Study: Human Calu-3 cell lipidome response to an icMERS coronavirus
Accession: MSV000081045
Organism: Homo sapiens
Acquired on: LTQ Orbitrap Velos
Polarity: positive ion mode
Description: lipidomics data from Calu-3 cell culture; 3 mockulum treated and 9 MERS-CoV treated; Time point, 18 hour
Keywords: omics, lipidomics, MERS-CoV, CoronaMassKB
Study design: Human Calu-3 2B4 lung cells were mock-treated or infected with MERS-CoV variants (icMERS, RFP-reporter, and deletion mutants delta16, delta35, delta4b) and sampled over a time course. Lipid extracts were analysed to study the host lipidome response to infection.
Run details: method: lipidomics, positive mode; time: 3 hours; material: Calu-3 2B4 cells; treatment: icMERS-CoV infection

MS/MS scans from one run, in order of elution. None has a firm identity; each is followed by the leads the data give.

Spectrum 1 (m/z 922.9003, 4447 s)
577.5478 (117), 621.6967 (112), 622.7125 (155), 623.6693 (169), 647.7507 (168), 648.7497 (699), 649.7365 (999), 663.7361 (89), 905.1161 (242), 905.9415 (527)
Tentative composition C59H118NO5+. The selected precursor is its M+2 isotope peak.

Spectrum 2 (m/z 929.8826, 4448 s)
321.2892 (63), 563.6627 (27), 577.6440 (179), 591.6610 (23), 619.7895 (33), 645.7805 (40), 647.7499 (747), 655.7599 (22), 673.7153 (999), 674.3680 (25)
Tentative composition C61H117O5+. A better scan would help confirm this.

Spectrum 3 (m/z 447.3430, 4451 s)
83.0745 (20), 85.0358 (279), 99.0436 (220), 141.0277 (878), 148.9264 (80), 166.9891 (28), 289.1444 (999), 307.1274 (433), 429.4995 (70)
Tentative composition C28H47O4+. A better scan would help confirm this. Much of the strong signal is not assigned to this ion.

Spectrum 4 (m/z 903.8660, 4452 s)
95.0849 (103, C7H11+), 97.1005 (253, C7H13+), 109.1007 (71, C8H13+), 111.1162 (142, C8H15+), 257.2463 (999, C16H33O2+), 285.2776 (143, C18H37O2+), 551.5016 (73, C35H67O4+), 603.5327 (70), 604.5361 (148), 647.6305 (97, C43H83O3+)
Tentative composition C59H115O5+.

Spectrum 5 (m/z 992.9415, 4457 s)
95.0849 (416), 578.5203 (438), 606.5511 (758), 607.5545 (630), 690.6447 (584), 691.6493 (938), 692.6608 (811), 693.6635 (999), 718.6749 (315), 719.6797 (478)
Tentative composition C63H124NO6+. The selected precursor is its M+2 isotope peak.

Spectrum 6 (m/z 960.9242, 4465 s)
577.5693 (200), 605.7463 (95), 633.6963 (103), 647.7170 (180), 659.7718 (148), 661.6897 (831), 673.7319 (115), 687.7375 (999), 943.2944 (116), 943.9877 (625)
Tentative composition C62H122NO5+.

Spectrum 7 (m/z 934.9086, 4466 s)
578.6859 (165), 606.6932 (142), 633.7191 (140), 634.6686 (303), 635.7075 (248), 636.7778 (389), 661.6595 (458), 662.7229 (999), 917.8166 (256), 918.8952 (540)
Tentative composition C60H120NO5+. A better scan would help confirm this.

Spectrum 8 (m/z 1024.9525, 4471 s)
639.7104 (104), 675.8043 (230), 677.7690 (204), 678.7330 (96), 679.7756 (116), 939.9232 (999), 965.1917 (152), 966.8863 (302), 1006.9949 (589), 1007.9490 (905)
Tentative composition C67H126NO5+. A better scan would help confirm this.

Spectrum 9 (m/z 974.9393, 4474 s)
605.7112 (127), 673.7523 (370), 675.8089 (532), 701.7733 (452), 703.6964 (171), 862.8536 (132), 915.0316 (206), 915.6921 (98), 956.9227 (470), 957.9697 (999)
Tentative composition C63H124NO5+.

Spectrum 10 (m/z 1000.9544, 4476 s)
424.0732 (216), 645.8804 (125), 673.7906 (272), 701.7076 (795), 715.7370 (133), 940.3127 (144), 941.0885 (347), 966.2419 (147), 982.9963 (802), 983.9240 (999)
Tentative composition C65H126NO5+. A better scan would help confirm this.

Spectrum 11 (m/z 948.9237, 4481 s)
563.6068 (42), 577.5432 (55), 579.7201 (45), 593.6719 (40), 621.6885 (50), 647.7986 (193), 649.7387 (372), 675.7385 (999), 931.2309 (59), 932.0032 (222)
Tentative composition C61H122NO5+.

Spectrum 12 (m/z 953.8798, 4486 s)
649.6474 (20, C43H85O3+), 650.6512 (8), 671.6298 (12), 672.6335 (5), 675.6630 (14, C45H87O3+), 676.6661 (6), 697.6444 (10, C45H86NaO3+), 953.8828 (999, C61H118NaO5+ (precursor))
Tentative composition C61H118NaO5+. Estimated probability 0.50.

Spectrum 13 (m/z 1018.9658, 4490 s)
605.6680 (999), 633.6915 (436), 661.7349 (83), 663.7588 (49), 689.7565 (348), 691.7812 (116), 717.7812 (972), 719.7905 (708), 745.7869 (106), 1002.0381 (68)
Tentative composition C65H128NO6+. A better scan would help confirm this.

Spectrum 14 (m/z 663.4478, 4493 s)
383.1392 (106, C22H24O4P+), 439.2014 (471, C26H32O4P+), 495.2637 (999, C30H40O4P+ (C12H24 lost)), 551.3257 (149, C34H48O4P+ (C8H16 lost))
Likely Tris(2,4-di-tert-butylphenyl)phosphate, CC(C)(C)c1ccc(OP(=O)(Oc2ccc(C(C)(C)C)cc2C(C)(C)C)Oc2ccc(C(C)(C)C)cc2C(C)(C)C)c(C(C)(C)C)c1 or a close isomer (C42H63O4P, [M+H]+). Class: Organic phosphoric acids and derivatives. Estimated probability 0.83.
Structure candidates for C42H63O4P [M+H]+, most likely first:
  Tris(2,4-di-tert-butylphenyl)phosphate, CC(C)(C)c1ccc(OP(=O)(Oc2ccc(C(C)(C)C)cc2C(C)(C)C)Oc2ccc(C(C)(C)C)cc2C(C)(C)C)c(C(C)(C)C)c1: 43%
  tris(3,5-ditert-butylphenyl) phosphate, CC(C)(C)c1cc(OP(=O)(Oc2cc(C(C)(C)C)cc(C(C)(C)C)c2)Oc2cc(C(C)(C)C)cc(C(C)(C)C)c2)cc(C(C)(C)C)c1: 3%
  something else: 54%

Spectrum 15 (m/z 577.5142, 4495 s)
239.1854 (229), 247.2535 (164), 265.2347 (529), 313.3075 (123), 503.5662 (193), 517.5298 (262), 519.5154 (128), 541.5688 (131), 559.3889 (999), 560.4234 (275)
Ion formula C37H69O4+; adduct and structure open. A better scan would help confirm this.
